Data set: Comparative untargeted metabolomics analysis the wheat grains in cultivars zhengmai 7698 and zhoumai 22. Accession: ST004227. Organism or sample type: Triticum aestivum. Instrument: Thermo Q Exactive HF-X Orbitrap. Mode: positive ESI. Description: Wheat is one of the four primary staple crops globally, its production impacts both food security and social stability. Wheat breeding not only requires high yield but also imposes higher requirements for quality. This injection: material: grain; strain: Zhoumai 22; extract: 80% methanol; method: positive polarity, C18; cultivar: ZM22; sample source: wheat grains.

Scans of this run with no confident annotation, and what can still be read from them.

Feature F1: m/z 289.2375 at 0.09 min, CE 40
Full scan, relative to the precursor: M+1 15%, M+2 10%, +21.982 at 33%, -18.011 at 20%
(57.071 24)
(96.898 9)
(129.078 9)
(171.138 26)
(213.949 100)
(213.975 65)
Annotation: Ion formula probably C16H33O4+. Much of the strong signal is not assigned to this ion.

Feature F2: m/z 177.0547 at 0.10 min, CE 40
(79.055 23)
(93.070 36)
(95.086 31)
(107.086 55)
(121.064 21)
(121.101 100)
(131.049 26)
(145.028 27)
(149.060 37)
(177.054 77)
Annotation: The ion is C10H9O3+. This scan alone may not settle the call. The spectrum may be mixed.

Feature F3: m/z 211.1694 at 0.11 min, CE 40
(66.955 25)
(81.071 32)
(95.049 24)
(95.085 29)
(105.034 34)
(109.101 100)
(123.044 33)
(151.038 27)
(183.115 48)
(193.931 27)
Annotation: Ion formula probably C13H23O2+. The spectrum may be mixed.

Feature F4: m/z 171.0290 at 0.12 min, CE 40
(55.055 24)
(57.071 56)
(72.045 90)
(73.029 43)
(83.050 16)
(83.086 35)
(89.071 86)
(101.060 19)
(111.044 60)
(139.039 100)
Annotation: Ion formula probably C7H7O5+. The spectrum may be mixed.

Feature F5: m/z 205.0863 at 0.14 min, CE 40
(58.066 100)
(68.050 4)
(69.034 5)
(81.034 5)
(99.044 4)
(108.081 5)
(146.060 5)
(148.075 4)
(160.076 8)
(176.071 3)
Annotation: Low-mass fragments fit 81.034 C5H5O+, 58.066 C3H8N+. The spectrum may be mixed.

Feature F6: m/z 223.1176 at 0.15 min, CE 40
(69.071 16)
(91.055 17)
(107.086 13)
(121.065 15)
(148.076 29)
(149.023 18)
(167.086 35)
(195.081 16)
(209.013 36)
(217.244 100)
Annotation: No confident match or formula. The spectrum may be mixed.

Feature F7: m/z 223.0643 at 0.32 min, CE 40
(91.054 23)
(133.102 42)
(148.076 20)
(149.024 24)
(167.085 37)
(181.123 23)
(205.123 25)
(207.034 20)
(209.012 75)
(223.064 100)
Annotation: Low-mass fragments fit 91.054 C7H7+. Commonly read as 91.054 (benzyl or tropylium), though other structures fit. The spectrum may be mixed.

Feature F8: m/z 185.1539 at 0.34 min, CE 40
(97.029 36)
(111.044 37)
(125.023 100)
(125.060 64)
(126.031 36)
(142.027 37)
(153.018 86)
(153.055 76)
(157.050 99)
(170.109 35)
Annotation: Unknown. The spectrum may be mixed.

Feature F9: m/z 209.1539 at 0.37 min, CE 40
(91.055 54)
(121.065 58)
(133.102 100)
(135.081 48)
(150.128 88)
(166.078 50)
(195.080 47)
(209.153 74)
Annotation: Ion formula probably C13H21O2+. The spectrum may be mixed.
Fragment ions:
  209.153: precursor
  135.081: C9H11O+
  133.102: C10H13+
  121.065: C8H9O+
  91.055: C7H7+

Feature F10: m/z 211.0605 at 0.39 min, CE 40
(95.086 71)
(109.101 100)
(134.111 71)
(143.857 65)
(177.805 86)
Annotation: Ion formula probably C10H11O5+. Another ion of the same compound would help confirm this. Much of the strong signal is not assigned to this ion. The spectrum may be mixed.

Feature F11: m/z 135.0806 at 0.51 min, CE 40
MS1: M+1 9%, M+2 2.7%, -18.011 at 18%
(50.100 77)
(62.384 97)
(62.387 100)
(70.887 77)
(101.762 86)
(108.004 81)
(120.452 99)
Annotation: The ion is C9H11O+. This scan alone may not settle the call. Much of the strong signal is not assigned to this ion.

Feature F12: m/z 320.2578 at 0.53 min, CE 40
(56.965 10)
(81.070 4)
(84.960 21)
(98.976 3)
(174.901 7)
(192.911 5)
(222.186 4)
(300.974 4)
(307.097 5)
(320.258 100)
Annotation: Low-mass fragments fit 81.070 C6H9+. The spectrum may be mixed.

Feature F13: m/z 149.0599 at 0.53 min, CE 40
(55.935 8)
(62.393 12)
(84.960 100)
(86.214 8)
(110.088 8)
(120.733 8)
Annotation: Likely inorganic or metal-containing ion. This scan alone may not settle the call. The spectrum may be mixed.

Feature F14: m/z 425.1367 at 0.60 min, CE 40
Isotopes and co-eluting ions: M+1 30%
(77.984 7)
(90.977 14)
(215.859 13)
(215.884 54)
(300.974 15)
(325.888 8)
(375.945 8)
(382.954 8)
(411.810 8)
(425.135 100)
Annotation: Ion formula probably C22H26KO6+. Another ion of the same compound would help confirm this.

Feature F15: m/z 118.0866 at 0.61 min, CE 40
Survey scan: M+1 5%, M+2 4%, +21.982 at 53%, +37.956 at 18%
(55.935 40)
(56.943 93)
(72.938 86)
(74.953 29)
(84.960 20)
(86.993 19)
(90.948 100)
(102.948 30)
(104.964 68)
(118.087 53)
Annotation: Likely inorganic or metal-containing ion. This scan alone may not settle the call.

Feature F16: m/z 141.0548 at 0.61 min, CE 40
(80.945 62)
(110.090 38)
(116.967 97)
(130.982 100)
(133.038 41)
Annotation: Ion formula probably C7H9O3+. Much of the strong signal is not assigned to this ion. The spectrum may be mixed.

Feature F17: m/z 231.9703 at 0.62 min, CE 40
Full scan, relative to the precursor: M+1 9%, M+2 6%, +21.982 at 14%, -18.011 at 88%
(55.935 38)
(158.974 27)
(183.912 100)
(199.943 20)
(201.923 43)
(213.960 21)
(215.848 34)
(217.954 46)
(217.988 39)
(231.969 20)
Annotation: Likely inorganic or metal-containing ion.

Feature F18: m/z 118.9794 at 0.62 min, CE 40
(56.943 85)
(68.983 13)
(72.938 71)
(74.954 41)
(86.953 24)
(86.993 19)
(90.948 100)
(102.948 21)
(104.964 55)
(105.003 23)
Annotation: Likely inorganic or metal-containing ion. The spectrum may be mixed.

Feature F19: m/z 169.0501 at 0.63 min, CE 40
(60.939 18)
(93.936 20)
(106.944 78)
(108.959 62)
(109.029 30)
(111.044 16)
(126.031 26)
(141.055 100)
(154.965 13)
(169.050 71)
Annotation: The ion is C8H9O4+. The spectrum may be mixed.

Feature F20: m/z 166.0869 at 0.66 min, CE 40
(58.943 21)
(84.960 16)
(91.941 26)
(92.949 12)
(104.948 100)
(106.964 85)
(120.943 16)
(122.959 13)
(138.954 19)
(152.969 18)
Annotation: No confident match or formula. The spectrum may be mixed.

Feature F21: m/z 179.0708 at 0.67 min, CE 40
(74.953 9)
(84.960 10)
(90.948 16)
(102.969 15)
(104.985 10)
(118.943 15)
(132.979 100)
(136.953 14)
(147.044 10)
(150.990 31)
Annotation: Ion formula probably C10H11O3+. Another ion of the same compound would help confirm this. Much of the strong signal is not assigned to this ion. The spectrum may be mixed.

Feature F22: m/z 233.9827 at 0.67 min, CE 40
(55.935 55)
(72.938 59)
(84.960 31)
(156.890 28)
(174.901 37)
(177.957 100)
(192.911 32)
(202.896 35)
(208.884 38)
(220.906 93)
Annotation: Likely inorganic or metal-containing ion. The spectrum may be mixed.

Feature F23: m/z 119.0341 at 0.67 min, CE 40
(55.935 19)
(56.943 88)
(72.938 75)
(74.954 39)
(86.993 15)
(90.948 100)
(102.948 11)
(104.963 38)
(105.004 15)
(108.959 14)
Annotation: Likely inorganic or metal-containing ion. The spectrum may be mixed.

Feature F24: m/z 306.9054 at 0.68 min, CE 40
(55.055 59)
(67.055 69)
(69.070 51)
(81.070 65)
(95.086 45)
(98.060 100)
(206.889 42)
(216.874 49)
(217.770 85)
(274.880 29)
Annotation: Low-mass fragments fit 98.060 C5H8NO+, 95.086 C7H11+, 81.070 C6H9+, 69.070 C5H9+, 67.055 C5H7+, 55.055 C4H7+. The spectrum may be mixed.

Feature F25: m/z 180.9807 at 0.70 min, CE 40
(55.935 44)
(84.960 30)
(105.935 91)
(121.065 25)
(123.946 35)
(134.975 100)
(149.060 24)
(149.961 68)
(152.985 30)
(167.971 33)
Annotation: Likely inorganic or metal-containing ion. The spectrum may be mixed.

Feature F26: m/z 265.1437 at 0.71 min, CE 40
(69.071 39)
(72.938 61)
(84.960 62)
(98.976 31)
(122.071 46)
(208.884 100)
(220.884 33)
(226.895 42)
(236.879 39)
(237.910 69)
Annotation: Low-mass fragments fit 122.071 C6H8N3+, 69.071 C5H9+. The spectrum may be mixed.

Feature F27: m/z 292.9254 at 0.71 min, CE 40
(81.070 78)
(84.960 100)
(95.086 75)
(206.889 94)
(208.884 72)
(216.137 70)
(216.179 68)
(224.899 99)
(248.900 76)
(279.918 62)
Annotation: Likely inorganic or metal-containing ion. The spectrum may be mixed.

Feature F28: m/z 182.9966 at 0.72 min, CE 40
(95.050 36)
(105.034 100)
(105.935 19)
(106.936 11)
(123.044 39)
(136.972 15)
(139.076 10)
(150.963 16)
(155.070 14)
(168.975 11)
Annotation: Unassigned. The spectrum may be mixed.

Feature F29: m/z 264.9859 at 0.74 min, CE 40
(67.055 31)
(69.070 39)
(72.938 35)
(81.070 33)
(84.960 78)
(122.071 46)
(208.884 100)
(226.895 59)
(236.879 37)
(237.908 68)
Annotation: Unknown. The spectrum may be mixed.

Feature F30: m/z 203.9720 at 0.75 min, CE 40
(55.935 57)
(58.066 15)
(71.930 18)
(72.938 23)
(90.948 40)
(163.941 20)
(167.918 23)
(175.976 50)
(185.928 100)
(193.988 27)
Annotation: Likely inorganic or metal-containing ion. The spectrum may be mixed.

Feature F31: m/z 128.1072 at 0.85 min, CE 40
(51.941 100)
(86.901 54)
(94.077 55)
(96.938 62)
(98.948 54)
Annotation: The ion is C7H14NO+. Much of the strong signal is not assigned to this ion. The spectrum may be mixed.

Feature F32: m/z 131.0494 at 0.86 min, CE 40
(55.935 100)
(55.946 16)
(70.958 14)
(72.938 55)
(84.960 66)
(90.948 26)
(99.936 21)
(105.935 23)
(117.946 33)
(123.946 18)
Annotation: Likely inorganic or metal-containing ion. The spectrum may be mixed.

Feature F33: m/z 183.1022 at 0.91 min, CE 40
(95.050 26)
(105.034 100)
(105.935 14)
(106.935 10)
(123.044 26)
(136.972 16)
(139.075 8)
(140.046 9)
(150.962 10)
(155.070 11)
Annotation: C10H15O3+; most likely C10H14O3 as [M+H]+. No structure assigned. The spectrum may be mixed.
Fragment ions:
  155.070: C8H11O3+
  139.075: C8H11O2+
  123.044: C7H7O2+
  105.034: C7H5O+
  95.050: C6H7O+

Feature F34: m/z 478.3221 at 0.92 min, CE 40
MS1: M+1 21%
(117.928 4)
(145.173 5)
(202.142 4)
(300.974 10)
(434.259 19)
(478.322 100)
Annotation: Tentatively CCN=C1C=CC(=C(c2ccc(N(CC)CC)cc2)c2ccc(N(CC)CC)cc2)c2ccccc21 (C33H39N3, [M+H]+).
